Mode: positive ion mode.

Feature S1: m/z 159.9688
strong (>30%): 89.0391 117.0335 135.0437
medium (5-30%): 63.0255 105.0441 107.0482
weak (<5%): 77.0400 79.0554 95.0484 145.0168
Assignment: Not annotated. Retention 2.4 min.

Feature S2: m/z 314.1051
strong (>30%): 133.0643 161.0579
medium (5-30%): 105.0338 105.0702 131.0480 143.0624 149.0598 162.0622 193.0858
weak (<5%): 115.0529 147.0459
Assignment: Ion formula C14H20NO5S+; adduct and structure open. Estimated probability 0.99. Retention 3.1 min.
Fragment ions: 193.0858 C11H13O3+; 149.0598 C9H9O2+; 133.0643 C9H9O+; 131.0480 C9H7O+; 115.0529 C9H7+; 105.0702 C8H9+; 105.0338 C7H5O+

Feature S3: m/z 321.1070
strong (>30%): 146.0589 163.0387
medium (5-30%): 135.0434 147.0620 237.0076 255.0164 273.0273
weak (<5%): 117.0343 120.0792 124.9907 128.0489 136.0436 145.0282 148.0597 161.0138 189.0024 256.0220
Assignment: Tentative composition C15H17N2O6+. Estimated probability 0.51. Retention 3.4 min.
Fragment ions: 163.0387 C9H7O3+; 148.0597 C5H10NO4+; 146.0589 C9H8NO+; 145.0282 C9H5O2+; 135.0434 C8H7O2+

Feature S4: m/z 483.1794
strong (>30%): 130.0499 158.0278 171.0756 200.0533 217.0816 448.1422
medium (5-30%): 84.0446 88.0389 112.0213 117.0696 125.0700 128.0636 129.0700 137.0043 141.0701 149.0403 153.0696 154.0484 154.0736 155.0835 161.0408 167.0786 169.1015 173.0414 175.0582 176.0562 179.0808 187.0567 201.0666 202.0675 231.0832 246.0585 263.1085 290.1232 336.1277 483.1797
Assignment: Losses from the precursor: H2O + NH3 to 448.1422. Fragments with one fitting formula: 171.0756 C7H11N2O3+, 169.1015 C13H13+, 141.0701 C11H9+, 130.0499 C5H8NO3+, 129.0700 C10H9+, 117.0696 C9H9+, 88.0389 C3H6NO2+, 84.0446 C4H6NO+. Retention 3.8 min.

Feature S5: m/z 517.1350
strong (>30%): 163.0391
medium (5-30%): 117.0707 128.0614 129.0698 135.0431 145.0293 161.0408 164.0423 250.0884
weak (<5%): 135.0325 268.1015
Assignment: [M+H]+ of C25H24O12; probably Isochlorogenic acid A, O=C(C=Cc1ccc(O)c(O)c1)OC1CC(O)(C(=O)O)CC(OC(=O)C=Cc2ccc(O)c(O)c2)C1O or a near isomer. A better scan would help confirm this. Estimated probability 0.81. Retention 3.8 min.
Chance of each structure for C25H24O12 [M+H]+: Isochlorogenic acid A, O=C(C=Cc1ccc(O)c(O)c1)OC1CC(O)(C(=O)O)CC(OC(=O)C=Cc2ccc(O)c(O)c2)C1O (34%); 3,4-di-O-caffeoylquinic acid, O=C(C=Cc1ccc(O)c(O)c1)OC1CC(O)(C(=O)O)CC(O)C1OC(=O)C=Cc1ccc(O)c(O)c1 (14%); Cynarin, O=C(C=Cc1ccc(O)c(O)c1)OC1CC(OC(=O)C=Cc2ccc(O)c(O)c2)(C(=O)O)CC(O)C1O (10%); 1,4-Dicaffeoylquinic acid, O=C(C=Cc1ccc(O)c(O)c1)OC1C(O)CC(OC(=O)C=Cc2ccc(O)c(O)c2)(C(=O)O)CC1O (5%); not listed (37%)
Fragment ions: 163.0391 C9H7O3+; 135.0431 C8H7O2+; 129.0698 C10H9+; 128.0614 C10H8+•; 117.0707 C9H9+

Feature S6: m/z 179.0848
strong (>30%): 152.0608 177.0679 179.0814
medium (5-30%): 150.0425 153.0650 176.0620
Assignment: Ion formula C14H11+; adduct and structure open. Retention 4.1 min.

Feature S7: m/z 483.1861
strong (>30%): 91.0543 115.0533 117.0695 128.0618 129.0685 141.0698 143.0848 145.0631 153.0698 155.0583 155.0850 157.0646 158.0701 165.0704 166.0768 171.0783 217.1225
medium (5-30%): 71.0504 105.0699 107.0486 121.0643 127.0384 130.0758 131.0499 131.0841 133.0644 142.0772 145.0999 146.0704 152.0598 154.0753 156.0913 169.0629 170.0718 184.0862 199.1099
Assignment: Tentative composition C23H31O11+. Estimated probability 0.54. Retention 4.2 min.
Fragment ions: 217.1225 C14H17O2+; 199.1099 C14H15O+; 170.0718 C12H10O+•; 166.0768 C13H10+•; 165.0704 C13H9+; 157.0646 C11H9O+; 155.0850 C12H11+; 153.0698 C12H9+; 145.0999 C11H13+; 143.0848 C11H11+; 142.0772 C11H10+•; 141.0698 C11H9+; 133.0644 C9H9O+; 131.0841 C10H11+; 131.0499 C9H7O+; 129.0685 C10H9+; 128.0618 C10H8+•; 127.0384 C6H7O3+; 121.0643 C8H9O+; 117.0695 C9H9+; 115.0533 C9H7+; 107.0486 C7H7O+; 105.0699 C8H9+; 91.0543 C7H7+

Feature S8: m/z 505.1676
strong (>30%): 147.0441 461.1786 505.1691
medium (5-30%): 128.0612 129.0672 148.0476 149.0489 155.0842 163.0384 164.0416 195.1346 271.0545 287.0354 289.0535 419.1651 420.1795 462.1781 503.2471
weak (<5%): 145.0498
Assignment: Tentative composition C23H30NaO11+. Estimated probability 0.56. Retention 4.2 min.
Fragment ions: 505.1691 C23H30NaO11+ (precursor); 461.1786 C22H30NaO9+ (CO2 lost); 420.1795 C22H28O8+•; 419.1651 C20H28NaO8+ (C3H2O3 lost); 287.0354 C9H12NaO9+; 195.1346 C10H20NaO2+; 163.0384 C9H7O3+; 155.0842 C12H11+; 147.0441 C9H7O2+; 145.0498 C6H9O4+; 128.0612 C10H8+•

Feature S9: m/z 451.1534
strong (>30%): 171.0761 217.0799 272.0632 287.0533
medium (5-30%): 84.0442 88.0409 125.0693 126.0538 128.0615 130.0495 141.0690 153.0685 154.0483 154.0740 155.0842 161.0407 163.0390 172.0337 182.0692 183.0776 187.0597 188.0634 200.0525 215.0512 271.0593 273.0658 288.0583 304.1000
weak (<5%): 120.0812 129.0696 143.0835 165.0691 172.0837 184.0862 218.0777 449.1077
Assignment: Fragments with one fitting formula: 141.0690 C11H9+, 130.0495 C5H8NO3+, 84.0442 C4H6NO+. Retention 4.2 min.

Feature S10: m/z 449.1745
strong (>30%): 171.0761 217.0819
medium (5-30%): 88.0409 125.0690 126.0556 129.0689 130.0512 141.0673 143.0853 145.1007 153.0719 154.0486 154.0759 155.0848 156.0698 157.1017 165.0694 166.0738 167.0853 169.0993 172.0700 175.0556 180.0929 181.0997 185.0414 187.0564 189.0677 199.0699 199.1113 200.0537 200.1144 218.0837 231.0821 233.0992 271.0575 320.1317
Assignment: Ranked ion formulas (unconfirmed): C16H30N2NaO11+, score 0.23. Fragments with one fitting formula: 172.0700 C6H10N3O3+, 157.1017 C12H13+, 155.0848 C12H11+, 145.1007 C11H13+, 143.0853 C11H11+, 126.0556 C6H8NO2+. Retention 4.7 min.

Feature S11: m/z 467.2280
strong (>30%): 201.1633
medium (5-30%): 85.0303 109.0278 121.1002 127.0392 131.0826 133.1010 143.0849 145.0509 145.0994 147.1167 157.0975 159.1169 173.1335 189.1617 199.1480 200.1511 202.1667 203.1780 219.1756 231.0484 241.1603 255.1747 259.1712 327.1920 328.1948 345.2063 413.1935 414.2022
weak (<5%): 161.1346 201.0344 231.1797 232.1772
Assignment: Tentative composition C24H35O9+. Estimated probability 0.51. Retention 4.9 min.
Fragment ions: 413.1935 C24H29O6+ (3 H2O lost); 345.2063 C21H29O4+; 255.1747 C18H23O+; 231.0484 C9H11O7+; 203.1780 C15H23+; 201.1633 C15H21+; 199.1480 C15H19+; 159.1169 C12H15+; 147.1167 C11H15+; 143.0849 C11H11+; 133.1010 C10H13+; 127.0392 C6H7O3+; 121.1002 C9H13+; 109.0278 C6H5O2+

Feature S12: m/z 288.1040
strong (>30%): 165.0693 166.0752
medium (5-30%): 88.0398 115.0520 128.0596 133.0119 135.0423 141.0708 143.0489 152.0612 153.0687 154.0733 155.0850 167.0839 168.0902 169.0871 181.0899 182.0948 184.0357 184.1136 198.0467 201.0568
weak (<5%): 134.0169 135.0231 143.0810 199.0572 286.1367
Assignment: Fragments with one fitting formula: 155.0850 C12H11+, 88.0398 C3H6NO2+. Retention 5.1 min.

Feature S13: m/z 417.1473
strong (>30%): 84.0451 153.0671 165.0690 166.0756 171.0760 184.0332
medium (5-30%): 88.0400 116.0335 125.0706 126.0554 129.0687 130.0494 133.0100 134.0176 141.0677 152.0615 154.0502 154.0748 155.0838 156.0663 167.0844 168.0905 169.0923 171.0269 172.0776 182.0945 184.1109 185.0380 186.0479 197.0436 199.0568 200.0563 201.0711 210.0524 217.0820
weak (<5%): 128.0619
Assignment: Fragments with one fitting formula: 154.0502 C7H8NO3+, 130.0494 C5H8NO3+, 126.0554 C6H8NO2+, 116.0335 C4H6NO3+, 88.0400 C3H6NO2+, 84.0451 C4H6NO+. Retention 5.3 min.

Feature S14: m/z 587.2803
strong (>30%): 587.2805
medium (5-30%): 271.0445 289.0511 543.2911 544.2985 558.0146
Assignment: Ion C30H44NaO10+, likely [M+Na]+ of C30H44O10; structure open. Estimated probability 0.76. Retention 5.6 min.
Chance of each structure for C30H44O10 [M+Na]+: COC1CC(OC2CCC3(C(=O)O)C4CCC5(C)C(C6=CC(=O)OC6)CCC5(O)C4CCC3(O)C2)OC(C)C1O (36%); COC1C(O)CC(C)OC1OC1CCC2(C(=O)O)C3CCC4(C)C(C5=CC(=O)OC5)CCC4(O)C3CCC2(O)C1 (6%); COCC(=O)OC1C(O)C(OCC23CC4C(C)CCC4C4(C=O)CC2C=C(C(C)C)C43C(=O)O)OC(C)C1OC (5%); COC1C(O)C(C)OC(OC2CCC3(C(=O)O)C(CCC4C3CCC3(C)C(C5=CC(=O)OC5)CCC43O)C2)C1O (5%); not listed (48%)
Fragment ions: 587.2805 C30H44NaO10+ (precursor); 543.2911 C29H44NaO8+ (CO2 lost); 289.0511 C9H14NaO9+; 271.0445 C11H11O8+

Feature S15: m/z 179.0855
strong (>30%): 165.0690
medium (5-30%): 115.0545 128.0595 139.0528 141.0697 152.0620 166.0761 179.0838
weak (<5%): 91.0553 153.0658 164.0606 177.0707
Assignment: Tentative composition C14H11+. Estimated probability 0.89. Retention 7.2 min.
Fragment ions: 179.0838 C14H11+ (precursor); 165.0690 C13H9+ (CH2 lost); 152.0620 C12H8+•; 141.0697 C11H9+ (C3H2 lost); 139.0528 C11H7+ (C3H4 lost); 115.0545 C9H7+ (C5H4 lost)

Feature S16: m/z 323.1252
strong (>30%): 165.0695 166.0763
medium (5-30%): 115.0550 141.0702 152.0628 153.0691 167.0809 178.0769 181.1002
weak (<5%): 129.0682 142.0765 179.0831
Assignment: Ranked ion formulas (unconfirmed): C18H20NaO4+, score 0.28. Fragments with one fitting formula: 141.0702 C11H9+, 115.0550 C9H7+. Retention 7.3 min.

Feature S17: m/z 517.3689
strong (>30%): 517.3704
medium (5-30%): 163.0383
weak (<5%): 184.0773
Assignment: Tentative composition C26H54NaO8+. This ion alone may not settle the call. Retention 7.9 min.

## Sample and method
Source given for the study: food metagenome
Acquired on: maXis
Run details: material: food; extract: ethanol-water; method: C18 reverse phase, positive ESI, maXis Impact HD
Study: GFOP - Food - Plate1-26;28
Repository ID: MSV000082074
